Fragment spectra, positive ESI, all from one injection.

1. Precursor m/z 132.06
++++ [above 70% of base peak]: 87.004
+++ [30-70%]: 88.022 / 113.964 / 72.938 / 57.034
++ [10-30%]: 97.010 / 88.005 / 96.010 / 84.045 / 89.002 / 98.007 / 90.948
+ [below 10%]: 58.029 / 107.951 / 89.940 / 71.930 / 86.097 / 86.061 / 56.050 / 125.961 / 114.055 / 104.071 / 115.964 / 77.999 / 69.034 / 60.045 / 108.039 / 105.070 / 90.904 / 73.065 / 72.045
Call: Fragments with one fitting formula: 57.034 C3H5O+, 56.050 C3H6N+. RT = 2.1 min

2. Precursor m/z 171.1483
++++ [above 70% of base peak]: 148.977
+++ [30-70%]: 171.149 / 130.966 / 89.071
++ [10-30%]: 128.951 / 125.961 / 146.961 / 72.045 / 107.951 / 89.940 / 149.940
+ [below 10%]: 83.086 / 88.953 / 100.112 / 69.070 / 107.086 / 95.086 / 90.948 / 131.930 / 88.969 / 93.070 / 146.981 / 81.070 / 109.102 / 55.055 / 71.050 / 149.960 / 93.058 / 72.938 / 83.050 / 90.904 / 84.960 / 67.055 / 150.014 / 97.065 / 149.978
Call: Fragments with one fitting formula: 100.112 C6H14N+, 89.071 C3H9N2O+, 83.086 C6H11+, 72.045 C3H6NO+, 69.070 C5H9+. RT = 2.1 min

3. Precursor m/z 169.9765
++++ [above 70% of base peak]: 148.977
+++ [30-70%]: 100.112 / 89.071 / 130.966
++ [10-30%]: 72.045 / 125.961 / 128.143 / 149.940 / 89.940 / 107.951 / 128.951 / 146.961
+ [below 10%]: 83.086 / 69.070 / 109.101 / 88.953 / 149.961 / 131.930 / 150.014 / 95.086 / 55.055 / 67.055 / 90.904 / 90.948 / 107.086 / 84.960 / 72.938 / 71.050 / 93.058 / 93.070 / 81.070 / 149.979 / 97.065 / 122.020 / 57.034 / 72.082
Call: Reads as inorganic or metal-containing ion. RT = 2.1 min

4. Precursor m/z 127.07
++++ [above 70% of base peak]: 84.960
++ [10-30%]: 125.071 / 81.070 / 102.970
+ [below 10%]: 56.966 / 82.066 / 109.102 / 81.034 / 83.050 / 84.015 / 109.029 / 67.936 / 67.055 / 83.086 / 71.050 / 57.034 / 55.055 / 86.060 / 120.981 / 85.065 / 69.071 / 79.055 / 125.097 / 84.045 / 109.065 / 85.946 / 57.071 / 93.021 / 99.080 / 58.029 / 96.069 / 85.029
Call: No annotation. RT = 2.2 min

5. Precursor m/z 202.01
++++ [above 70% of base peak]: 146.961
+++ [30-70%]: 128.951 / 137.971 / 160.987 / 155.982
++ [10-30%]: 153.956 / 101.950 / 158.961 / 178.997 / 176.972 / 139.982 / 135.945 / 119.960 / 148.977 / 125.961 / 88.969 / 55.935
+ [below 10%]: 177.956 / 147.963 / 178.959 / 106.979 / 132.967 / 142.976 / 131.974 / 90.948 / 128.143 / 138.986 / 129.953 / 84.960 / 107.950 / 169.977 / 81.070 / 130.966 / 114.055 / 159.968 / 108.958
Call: Reads as inorganic or metal-containing ion. RT = 2.2 min

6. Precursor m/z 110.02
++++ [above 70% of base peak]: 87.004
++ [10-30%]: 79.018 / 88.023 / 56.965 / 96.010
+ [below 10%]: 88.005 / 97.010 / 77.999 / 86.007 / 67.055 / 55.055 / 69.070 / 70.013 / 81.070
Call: Not annotated. RT = 2.3 min

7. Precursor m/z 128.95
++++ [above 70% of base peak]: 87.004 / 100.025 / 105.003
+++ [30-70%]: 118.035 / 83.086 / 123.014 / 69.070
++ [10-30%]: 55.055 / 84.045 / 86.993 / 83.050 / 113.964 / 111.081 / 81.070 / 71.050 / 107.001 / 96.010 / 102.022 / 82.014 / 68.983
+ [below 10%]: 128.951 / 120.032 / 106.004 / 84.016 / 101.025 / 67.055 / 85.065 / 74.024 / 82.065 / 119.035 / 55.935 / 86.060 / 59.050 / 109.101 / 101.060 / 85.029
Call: No confident match or formula. RT = 2.3 min

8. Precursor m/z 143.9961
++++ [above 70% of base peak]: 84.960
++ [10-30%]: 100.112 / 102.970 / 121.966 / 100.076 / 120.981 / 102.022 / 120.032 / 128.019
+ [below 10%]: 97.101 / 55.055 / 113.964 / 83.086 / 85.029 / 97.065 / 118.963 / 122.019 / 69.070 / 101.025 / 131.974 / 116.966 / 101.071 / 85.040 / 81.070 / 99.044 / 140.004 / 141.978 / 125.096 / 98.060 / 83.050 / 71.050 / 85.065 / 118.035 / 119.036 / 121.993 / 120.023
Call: Unassigned. RT = 2.3 min

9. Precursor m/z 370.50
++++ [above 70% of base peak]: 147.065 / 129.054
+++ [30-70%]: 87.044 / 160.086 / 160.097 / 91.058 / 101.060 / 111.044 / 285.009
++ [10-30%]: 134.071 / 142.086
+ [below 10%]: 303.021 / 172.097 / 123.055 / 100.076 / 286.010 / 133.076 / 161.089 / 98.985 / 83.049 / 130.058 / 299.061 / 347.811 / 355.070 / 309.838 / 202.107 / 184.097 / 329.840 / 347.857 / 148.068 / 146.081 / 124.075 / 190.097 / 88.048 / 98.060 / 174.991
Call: Fragments with one fitting formula: 133.076 C8H9N2+, 123.055 C6H7N2O+, 111.044 C6H7O2+, 101.060 C5H9O2+, 100.076 C5H10NO+, 87.044 C4H7O2+, 83.049 C5H7O+. RT = 2.4 min

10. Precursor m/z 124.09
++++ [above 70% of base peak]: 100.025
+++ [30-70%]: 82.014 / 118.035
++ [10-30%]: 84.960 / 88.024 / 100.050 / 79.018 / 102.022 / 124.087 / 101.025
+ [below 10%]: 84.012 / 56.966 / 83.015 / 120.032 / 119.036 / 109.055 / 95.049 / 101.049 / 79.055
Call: No annotation. RT = 2.4 min

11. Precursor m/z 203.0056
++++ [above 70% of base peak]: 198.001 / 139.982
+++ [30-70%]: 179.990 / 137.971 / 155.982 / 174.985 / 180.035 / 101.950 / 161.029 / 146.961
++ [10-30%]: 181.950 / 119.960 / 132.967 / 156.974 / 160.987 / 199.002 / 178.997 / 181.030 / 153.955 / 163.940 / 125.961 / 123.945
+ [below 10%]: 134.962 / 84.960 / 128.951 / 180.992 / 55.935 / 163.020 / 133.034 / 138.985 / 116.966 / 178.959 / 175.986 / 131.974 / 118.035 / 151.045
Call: Reads as inorganic or metal-containing ion. RT = 2.4 min

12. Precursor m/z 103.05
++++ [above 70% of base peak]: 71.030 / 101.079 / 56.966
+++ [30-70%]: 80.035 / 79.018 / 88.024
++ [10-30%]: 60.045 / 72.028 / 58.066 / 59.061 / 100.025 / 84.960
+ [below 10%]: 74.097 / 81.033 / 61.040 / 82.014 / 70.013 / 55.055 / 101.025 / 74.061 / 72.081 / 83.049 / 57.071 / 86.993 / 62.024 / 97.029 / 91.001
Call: Fragments with one fitting formula: 60.045 C2H6NO+, 59.061 C2H7N2+. RT = 2.4 min

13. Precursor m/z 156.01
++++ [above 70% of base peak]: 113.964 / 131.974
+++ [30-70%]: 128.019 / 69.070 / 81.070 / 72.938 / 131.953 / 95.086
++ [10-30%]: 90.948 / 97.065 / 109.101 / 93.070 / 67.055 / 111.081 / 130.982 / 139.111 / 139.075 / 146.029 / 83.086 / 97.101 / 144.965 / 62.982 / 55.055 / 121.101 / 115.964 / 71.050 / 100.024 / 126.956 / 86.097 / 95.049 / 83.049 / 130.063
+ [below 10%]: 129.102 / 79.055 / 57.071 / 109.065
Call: No annotation. RT = 2.5 min

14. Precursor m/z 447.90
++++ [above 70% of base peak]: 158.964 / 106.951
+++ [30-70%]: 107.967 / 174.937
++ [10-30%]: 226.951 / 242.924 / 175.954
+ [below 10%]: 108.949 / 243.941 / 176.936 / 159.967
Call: Reads as inorganic or metal-containing ion. RT = 2.5 min

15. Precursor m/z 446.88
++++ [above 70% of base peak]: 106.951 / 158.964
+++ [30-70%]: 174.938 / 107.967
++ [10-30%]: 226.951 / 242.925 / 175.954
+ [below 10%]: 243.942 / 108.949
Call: Reads as inorganic or metal-containing ion. RT = 2.6 min

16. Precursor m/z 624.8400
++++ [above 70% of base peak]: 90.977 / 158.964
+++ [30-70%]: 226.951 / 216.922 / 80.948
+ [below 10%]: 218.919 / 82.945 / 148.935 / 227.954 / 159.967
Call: Reads as inorganic or metal-containing ion. RT = 2.7 min

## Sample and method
Organism or sample type: Nostoc punctiforme
Acquired on: Q Exactive
Preparation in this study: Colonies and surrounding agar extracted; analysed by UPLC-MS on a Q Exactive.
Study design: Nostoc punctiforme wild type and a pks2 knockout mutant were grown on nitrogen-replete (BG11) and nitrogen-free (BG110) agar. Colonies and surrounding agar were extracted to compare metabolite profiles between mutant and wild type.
This injection: strain: ATCC 29133 (PCC 73102); medium: BG11 agar (with nitrogen); genotype: wild type; extract: colony and surrounding agar
Title: Nostoc punctiforme ATCC 29133
Accession: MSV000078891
